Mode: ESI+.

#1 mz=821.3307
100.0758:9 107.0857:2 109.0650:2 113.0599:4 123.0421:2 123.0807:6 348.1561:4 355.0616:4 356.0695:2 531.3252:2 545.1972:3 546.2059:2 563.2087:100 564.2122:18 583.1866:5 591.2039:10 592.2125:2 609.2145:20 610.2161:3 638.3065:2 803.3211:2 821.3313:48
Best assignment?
Small ions: 123.0807 C8H11O+, 100.0758 C5H10NO+. Eluted at 7.6 min.

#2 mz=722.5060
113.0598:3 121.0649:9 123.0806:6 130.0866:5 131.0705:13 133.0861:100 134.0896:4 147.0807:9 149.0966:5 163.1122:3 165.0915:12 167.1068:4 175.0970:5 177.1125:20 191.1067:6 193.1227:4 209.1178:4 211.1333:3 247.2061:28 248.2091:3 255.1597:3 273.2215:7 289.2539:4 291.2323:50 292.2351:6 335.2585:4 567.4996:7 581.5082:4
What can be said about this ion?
Main product ions: 291.2323 C19H31O2+, 247.2061 C17H27O+, 133.0861 C6H13O3+. Tentatively CCCCCCCCCc1ccc(OCCOCCOCCOCCOCCOCCOCCOCCOCCOCCOCCO)cc1 or a related isomer (C37H68O12, [M+NH4]+). Likely class: Phenol ethers. Eluted at 7.6 min.
Candidates for C37H68O12 [M+NH4]+, with the chance of each: CCCCCCCCCc1ccc(OCCOCCOCCOCCOCCOCCOCCOCCOCCOCCOCCO)cc1 39%; CCCCCCC(C)(C)c1ccc(OCCOCCOCCOCCOCCOCCOCCOCCOCCOCCOCCO)cc1 5%; CCC(C)CCC(CC)c1ccc(OCCOCCOCCOCCOCCOCCOCCOCCOCCOCCOCCO)cc1 5%; CCCCCC(C)(CC)c1ccc(OCCOCCOCCOCCOCCOCCOCCOCCOCCOCCOCCO)cc1 4%; other 47%

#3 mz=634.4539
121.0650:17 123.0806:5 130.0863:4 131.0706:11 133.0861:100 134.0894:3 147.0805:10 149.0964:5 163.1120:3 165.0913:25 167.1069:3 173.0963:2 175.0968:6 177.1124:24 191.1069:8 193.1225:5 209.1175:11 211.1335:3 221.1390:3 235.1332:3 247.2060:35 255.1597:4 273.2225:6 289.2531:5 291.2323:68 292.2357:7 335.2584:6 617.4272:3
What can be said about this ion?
Tentatively Nonoxynol-9, CCCCCCCCCc1ccc(OCCOCCOCCOCCOCCOCCOCCOCCOCCO)cc1 (C33H60O10, [M+NH4]+). Likely class: Phenol ethers. Eluted at 7.7 min.
Candidates for C33H60O10 [M+NH4]+, with the chance of each: Nonoxynol-9, CCCCCCCCCc1ccc(OCCOCCOCCOCCOCCOCCOCCOCCOCCO)cc1 65%; CCC(C)CC(C)(CC)c1ccc(OCCOCCOCCOCCOCCOCCOCCOCCOCCO)cc1 6%; CCC(C)CCC(CC)c1ccc(OCCOCCOCCOCCOCCOCCOCCOCCOCCO)cc1 5%; CCCCCCC(C)(C)c1ccc(OCCOCCOCCOCCOCCOCCOCCOCCOCCO)cc1 4%; other 20%

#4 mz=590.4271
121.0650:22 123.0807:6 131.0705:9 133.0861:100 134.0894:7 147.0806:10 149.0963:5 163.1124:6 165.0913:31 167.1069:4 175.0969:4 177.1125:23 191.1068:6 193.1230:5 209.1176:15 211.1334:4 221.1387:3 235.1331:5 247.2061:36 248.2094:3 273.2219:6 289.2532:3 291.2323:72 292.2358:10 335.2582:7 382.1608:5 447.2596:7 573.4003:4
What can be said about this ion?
Tentatively CCCCCCCCCc1ccc(OCCOCCOCCOCCOCCOCCOCCOCCO)cc1 or a related isomer (C31H56O9, [M+NH4]+). Eluted at 7.7 min.
Candidates for C31H56O9 [M+NH4]+, with the chance of each: CCCCCCCCCc1ccc(OCCOCCOCCOCCOCCOCCOCCOCCO)cc1 32%; CCCCCCC(C)(C)c1ccc(OCCOCCOCCOCCOCCOCCOCCOCCO)cc1 6%; CCC(C)CCC(CC)c1ccc(OCCOCCOCCOCCOCCOCCOCCOCCO)cc1 4%; CCCCC(CCCC)c1ccc(OCCOCCOCCOCCOCCOCCOCCOCCO)cc1 4%; CCCCCC(C)(CC)c1ccc(OCCOCCOCCOCCOCCOCCOCCOCCO)cc1 3%; other 51%

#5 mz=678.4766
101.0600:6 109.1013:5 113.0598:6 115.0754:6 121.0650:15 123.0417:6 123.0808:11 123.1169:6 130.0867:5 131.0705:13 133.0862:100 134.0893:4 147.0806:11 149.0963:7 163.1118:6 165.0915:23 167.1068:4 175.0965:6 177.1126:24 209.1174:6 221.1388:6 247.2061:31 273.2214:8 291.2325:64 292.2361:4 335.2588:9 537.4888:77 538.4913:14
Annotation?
Tentatively CCCCCCCCCc1ccc(OCCOCCOCCOCCOCCOCCOCCOCCOCCOCCO)cc1 or a related isomer (C35H64O11, [M+NH4]+). Likely class: Phenol ethers. Eluted at 7.7 min.
Candidates for C35H64O11 [M+NH4]+, with the chance of each: CCCCCCCCCc1ccc(OCCOCCOCCOCCOCCOCCOCCOCCOCCOCCO)cc1 20%; CCCCCC(C)(CC)c1ccc(OCCOCCOCCOCCOCCOCCOCCOCCOCCOCCO)cc1 3%; other 77%

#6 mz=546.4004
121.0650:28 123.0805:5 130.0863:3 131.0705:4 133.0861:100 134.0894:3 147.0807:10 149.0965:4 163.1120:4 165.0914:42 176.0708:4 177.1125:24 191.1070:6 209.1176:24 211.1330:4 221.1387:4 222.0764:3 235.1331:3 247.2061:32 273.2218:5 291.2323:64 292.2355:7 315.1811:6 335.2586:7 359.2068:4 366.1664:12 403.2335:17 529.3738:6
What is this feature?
Fragment formulas: 291.2323 C19H31O2+, 165.0914 C10H13O2+. Tentatively CCCCCCCCCc1ccc(OCCOCCOCCOCCOCCOCCOCCO)cc1 or a related isomer (C29H52O8, [M+NH4]+). Eluted at 7.7 min.
Candidates for C29H52O8 [M+NH4]+, with the chance of each: CCCCCCCCCc1ccc(OCCOCCOCCOCCOCCOCCOCCO)cc1 21%; CCCCCCC(C)(C)c1ccc(OCCOCCOCCOCCOCCOCCOCCO)cc1 17%; other 62%

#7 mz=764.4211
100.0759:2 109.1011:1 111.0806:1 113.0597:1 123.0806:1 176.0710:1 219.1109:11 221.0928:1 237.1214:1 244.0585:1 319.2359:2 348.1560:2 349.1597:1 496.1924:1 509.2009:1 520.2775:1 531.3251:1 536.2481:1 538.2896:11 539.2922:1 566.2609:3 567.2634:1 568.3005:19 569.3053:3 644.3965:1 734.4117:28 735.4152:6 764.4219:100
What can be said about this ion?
Precursor loses CH2O to 734.4117. Ion formula probably C39H59N5NaO9+. Eluted at 7.7 min.

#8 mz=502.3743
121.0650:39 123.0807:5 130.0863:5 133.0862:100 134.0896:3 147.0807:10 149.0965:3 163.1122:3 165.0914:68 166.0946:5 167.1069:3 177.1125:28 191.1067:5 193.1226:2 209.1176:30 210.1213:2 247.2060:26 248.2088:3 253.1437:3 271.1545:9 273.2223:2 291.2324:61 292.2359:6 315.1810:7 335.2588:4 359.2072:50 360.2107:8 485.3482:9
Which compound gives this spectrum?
Peaks explained: 359.2072 C18H31O7+, 209.1176 C12H17O3+, 165.0914 C10H13O2+, 121.0650 C8H9O+. Tentatively CCCCCCCCCc1ccc(OCCOCCOCCOCCOCCOCCO)cc1 or a related isomer (C27H48O7, [M+NH4]+). Likely class: Benzene and substituted derivatives. Eluted at 7.7 min.
Candidates for C27H48O7 [M+NH4]+, with the chance of each: CCCCCCCCCc1ccc(OCCOCCOCCOCCOCCOCCO)cc1 37%; CCCCCCC(C)(C)c1ccc(OCCOCCOCCOCCOCCOCCO)cc1 29%; CCC(C)CCC(CC)c1ccc(OCCOCCOCCOCCOCCOCCO)cc1 4%; other 30%

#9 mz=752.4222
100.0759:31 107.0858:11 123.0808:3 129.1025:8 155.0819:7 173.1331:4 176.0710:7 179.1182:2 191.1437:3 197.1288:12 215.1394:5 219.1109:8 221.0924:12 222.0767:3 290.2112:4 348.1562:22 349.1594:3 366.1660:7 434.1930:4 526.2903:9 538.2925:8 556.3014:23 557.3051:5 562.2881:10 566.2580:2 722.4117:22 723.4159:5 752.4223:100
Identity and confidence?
Precursor loses CH2O to 722.4117. Ion formula probably C38H59N5NaO9+. This ion alone may not settle the call. Eluted at 7.7 min.

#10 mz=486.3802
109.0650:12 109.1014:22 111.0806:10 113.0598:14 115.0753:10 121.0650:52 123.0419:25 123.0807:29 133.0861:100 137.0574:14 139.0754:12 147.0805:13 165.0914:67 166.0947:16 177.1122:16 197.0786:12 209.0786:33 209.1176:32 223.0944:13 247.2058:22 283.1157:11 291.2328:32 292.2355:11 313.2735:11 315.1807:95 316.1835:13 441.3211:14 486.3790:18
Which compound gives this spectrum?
Precursor loses C2H7N to 441.3211. Ion formula probably C27H52NO6+. Eluted at 7.7 min.

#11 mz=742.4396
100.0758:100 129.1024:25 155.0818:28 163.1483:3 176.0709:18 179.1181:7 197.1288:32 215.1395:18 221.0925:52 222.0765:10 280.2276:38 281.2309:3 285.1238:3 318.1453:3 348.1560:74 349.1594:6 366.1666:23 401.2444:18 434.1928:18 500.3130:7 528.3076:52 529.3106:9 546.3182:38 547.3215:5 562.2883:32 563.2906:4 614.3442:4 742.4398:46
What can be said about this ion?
Ion C39H60N5O9+, likely [M+H]+ of C39H59N5O9; structure open. A better scan would help confirm this. Eluted at 7.8 min.
Candidates for C39H59N5O9 [M+H]+, with the chance of each: CCCCCCCCCCCC(OC(=O)C(CCCCN(O)C(C)=O)NC(=O)c1coc(-c2ccccc2)n1)C(C)C(=O)NC1CCCCN(O)C1=O (in silico) 12%; Nocardimicin C, CCCCCCCCCCCC(OC(=O)C(CCCCN(O)C(C)=O)NC(=O)c1coc(-c2ccccc2O)n1)C(C)C(=O)NC1CCCCNC1=O 5%; other 83%

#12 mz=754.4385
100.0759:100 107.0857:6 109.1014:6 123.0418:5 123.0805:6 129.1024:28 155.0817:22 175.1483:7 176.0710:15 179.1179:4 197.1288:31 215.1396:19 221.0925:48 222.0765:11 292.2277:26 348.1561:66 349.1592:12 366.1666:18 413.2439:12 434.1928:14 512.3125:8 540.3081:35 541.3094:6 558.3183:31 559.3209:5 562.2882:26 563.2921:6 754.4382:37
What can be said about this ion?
Ion formula probably C40H60N5O9+. This ion alone may not settle the call. Eluted at 7.8 min.

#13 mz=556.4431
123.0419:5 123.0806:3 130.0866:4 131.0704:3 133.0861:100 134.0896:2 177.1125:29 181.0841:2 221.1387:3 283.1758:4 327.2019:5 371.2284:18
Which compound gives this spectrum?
Tentatively Octaethylene glycol monododecyl ether, CCCCCCCCCCCCOCCOCCOCCOCCOCCOCCOCCOCCO or a related isomer (C28H58O9, [M+NH4]+). Likely class: Organooxygen compounds. Eluted at 7.8 min.
Candidates for C28H58O9 [M+NH4]+, with the chance of each: Octaethylene glycol monododecyl ether, CCCCCCCCCCCCOCCOCCOCCOCCOCCOCCOCCOCCO 68%; other 32%

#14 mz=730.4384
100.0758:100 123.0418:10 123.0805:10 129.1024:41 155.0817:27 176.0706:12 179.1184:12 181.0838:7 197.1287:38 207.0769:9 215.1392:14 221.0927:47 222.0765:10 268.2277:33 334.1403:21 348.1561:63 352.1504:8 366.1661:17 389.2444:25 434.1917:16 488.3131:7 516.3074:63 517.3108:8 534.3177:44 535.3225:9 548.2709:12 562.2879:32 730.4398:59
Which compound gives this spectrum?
Ion C38H60N5O9+, likely [M+H]+ of C38H59N5O9; structure open. A better scan would help confirm this. Eluted at 7.8 min.

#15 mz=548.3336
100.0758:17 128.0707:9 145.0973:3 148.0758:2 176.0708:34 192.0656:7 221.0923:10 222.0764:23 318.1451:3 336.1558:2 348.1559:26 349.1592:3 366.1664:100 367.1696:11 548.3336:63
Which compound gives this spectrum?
Small ions: 128.0707 C6H10NO2+, 100.0758 C5H10NO+. Formula candidates: C29H46N3O7+ 0.52. If right, neutral C29H45N3O7, [M+H]+. Eluted at 7.8 min.

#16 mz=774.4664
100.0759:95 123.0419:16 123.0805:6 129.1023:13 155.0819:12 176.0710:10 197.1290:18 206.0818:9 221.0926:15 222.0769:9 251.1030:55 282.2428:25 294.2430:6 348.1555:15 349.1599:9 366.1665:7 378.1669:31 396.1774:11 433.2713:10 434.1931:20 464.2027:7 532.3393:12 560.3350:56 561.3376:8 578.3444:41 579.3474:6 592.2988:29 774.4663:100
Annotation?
Ion formula probably C40H64N5O10+. A better scan would help confirm this. Eluted at 7.8 min.
Candidates for C40H63N5O10 [M+H]+, with the chance of each: Nocardimicin G, CCCCCCCCCCCCCC(OC(=O)C(CCCCN(O)C=O)NC(=O)C1COC(c2ccccc2O)=N1)C(C)C(=O)NC1CCCCN(O)C1=O 27%; other 73%

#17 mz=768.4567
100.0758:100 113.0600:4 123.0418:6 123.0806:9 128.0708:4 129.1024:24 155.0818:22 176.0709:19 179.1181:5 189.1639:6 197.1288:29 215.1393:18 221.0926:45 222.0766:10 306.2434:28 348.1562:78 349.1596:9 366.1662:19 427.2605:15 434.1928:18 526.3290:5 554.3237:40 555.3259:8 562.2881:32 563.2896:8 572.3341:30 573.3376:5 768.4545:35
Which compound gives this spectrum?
Small ions: 129.1024 C6H13N2O+, 123.0806 C8H11O+, 100.0758 C5H10NO+. Eluted at 7.8 min.

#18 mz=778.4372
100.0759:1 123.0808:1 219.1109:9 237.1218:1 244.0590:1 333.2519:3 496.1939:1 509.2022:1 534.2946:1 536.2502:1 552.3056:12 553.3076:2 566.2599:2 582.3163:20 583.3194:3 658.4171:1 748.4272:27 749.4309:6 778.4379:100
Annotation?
Precursor loses CH2O to 748.4272. Ion C40H61N5NaO9+, likely [M+Na]+ of C40H61N5O9; structure open. This ion alone may not settle the call. Eluted at 7.9 min.

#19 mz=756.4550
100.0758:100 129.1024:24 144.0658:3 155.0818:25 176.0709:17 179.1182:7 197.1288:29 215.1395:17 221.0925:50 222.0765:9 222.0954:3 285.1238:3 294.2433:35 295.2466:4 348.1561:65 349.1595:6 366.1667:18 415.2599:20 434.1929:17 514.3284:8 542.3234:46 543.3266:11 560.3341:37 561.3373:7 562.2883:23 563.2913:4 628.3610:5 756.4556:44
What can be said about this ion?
Ion C40H62N5O9+, likely [M+H]+ of C40H61N5O9; structure open. A better scan would help confirm this. Eluted at 7.9 min.

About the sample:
Organism or sample type: Streptomyces sp.
Mass spectrometer: Q Exactive
Medium: ISP-2 agar
Material: culture extract
Extract: methanol
Method: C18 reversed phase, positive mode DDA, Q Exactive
Time: 14 days
Study: 100 actinobacteria strains in ISP-2 media
